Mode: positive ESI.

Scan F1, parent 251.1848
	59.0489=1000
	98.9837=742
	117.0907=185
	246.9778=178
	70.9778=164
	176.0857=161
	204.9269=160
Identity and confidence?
The ion is C12H27O5+. This scan alone may not settle the call. Some main peaks are unassigned, so the spectrum may be mixed. Observed at 12.9 min. Collision energy 35.

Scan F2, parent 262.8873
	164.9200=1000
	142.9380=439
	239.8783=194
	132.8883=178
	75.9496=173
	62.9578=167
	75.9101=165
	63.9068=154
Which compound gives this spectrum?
Likely inorganic or metal-containing ion. Observed at 12.9 min. Collision energy 35.

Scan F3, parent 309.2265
	59.0488=1000 <C3H7O+>
	306.0788=231
	235.1641=219
	155.1784=218 <C11H23+ loss of C4H10O6>
	277.8481=214
	126.0581=203
Annotation?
[M+H]+ of C15H32O6; best candidate, uncertain: PPG (5), CC(O)COC(C)COC(C)COC(C)COC(C)CO. Observed at 12.9 min. Collision energy 35.
Structure candidates for C15H32O6 [M+H]+, most likely first: PPG (5), CC(O)COC(C)COC(C)COC(C)COC(C)CO, p=57%; not listed, p=43%

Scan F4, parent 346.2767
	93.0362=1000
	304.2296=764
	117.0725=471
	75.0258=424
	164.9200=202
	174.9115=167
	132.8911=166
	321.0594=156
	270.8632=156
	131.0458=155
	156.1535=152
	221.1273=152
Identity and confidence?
Neutral losses: C3H6 to 304.2296. Formula candidates: C19H40NO2S+ (score 0.20, explains 50%). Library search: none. Observed at 12.9 min. Collision energy 35.

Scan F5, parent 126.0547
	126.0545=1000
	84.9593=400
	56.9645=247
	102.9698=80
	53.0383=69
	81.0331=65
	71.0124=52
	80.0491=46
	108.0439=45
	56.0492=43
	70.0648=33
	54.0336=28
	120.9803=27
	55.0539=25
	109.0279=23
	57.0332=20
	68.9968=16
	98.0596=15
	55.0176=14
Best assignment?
Ion C6H8NO2+, likely [M+H]+ of C6H7NO2; structure open. Observed at 12.9 min. Collision energy 35.

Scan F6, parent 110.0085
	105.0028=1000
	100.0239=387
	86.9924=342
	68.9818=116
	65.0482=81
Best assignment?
Probably not a sample metabolite as such: magnesium adduct ion, MgC3H4NO2+. Observed at 12.9 min. Collision energy 35.

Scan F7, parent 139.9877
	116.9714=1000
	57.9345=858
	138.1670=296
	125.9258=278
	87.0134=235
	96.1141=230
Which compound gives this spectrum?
Likely inorganic or metal-containing ion. Observed at 12.9 min. Collision energy 35.

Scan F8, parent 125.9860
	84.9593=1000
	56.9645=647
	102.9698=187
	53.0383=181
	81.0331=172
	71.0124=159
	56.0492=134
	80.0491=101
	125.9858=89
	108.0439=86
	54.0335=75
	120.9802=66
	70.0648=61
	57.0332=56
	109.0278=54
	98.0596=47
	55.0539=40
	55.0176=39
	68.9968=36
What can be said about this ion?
Probably not a sample metabolite as such: calcium adduct ion, CaC3H4NO2+. The spectrum may be mixed. Observed at 12.9 min. Collision energy 35.

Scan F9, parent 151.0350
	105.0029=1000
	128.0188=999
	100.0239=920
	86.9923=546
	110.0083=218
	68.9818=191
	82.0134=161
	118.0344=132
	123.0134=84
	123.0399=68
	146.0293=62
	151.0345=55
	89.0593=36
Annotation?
Probably not a sample metabolite as such: magnesium adduct ion, MgC5H7N2O2+. Observed at 13.0 min. Collision energy 35.

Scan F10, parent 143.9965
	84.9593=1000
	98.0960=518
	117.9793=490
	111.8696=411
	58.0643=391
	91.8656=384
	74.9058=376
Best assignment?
Likely inorganic or metal-containing ion. Observed at 13.0 min. Collision energy 35.

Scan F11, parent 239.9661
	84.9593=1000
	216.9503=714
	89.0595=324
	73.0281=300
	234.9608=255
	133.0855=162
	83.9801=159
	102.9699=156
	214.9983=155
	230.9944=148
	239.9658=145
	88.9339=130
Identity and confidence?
Probably not a sample metabolite as such: calcium adduct ion, CaC3H6NO9+. The spectrum may be mixed. Observed at 13.0 min. Collision energy 35.

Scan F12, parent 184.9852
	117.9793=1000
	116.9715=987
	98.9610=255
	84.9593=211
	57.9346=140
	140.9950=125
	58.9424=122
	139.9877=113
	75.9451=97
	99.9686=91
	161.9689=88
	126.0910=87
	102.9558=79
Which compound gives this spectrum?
Likely inorganic or metal-containing ion. Observed at 13.0 min. Collision energy 35.

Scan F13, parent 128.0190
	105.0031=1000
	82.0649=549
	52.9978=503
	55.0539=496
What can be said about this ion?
Probably not a sample metabolite as such: magnesium adduct ion, MgC3H6NO3+. This scan alone may not settle the call. Observed at 13.0 min. Collision energy 35.

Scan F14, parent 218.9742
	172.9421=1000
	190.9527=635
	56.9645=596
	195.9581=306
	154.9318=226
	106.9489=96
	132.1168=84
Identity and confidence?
Likely inorganic or metal-containing ion. Observed at 13.0 min. Collision energy 35.

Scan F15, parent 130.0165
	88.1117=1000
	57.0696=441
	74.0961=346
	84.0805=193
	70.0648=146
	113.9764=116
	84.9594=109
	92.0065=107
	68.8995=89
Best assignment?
No formula scored well. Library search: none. The spectrum may be mixed. Observed at 13.0 min. Collision energy 35.

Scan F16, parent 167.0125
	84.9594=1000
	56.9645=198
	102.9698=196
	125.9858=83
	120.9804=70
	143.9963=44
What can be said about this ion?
Likely inorganic or metal-containing ion. Observed at 13.0 min. Collision energy 35.

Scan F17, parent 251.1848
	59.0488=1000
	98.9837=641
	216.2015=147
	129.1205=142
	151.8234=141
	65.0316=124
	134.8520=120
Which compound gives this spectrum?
Best ion formula, uncertain: C12H27O5+. Some main peaks are unassigned, so the spectrum may be mixed. The spectrum may be mixed. Observed at 13.0 min. Collision energy 35.

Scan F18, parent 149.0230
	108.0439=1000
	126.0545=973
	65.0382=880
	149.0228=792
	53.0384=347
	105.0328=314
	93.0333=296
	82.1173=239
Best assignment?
The ion is C8H5O3+. This scan alone may not settle the call. The spectrum may be mixed. Observed at 13.0 min. Collision energy 35.

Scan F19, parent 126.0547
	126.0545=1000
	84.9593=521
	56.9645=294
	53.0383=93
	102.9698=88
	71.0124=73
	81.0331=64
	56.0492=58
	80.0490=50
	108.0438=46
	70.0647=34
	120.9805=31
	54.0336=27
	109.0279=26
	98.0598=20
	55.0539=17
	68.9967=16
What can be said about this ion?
Ion C6H8NO2+, likely [M+H]+ of C6H7NO2; structure open. Observed at 13.0 min. Collision energy 35.

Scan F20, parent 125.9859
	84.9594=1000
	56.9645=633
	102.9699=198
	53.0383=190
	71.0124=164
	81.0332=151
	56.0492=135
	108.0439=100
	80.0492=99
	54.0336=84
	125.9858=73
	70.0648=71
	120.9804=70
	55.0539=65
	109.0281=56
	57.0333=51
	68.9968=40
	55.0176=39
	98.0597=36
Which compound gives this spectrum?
Probably not a sample metabolite as such: calcium adduct ion, CaC3H4NO2+. The spectrum may be mixed. Observed at 13.0 min. Collision energy 35.

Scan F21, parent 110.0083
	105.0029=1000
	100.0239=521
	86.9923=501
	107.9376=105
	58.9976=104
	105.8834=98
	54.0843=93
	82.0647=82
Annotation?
Probably not a sample metabolite as such: magnesium adduct ion, MgC3H4NO2+. Observed at 13.0 min. Collision energy 35.

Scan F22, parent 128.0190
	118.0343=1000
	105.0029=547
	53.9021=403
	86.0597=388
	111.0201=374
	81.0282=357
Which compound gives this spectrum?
Probably not a sample metabolite as such: magnesium adduct ion, MgC3H6NO3+. This scan alone may not settle the call. Observed at 13.0 min. Collision energy 35.

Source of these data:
Organism or sample type: Homo sapiens
Mass spectrometer: Obitrap ID-X Tribrid
Decomposition stage: Fresh
Time: 2-10 days (fresh, pre-placement)
Method: HILIC, positive ESI, metabolomics
Material: tibial bone
Clinical group: deceased body donor
Study: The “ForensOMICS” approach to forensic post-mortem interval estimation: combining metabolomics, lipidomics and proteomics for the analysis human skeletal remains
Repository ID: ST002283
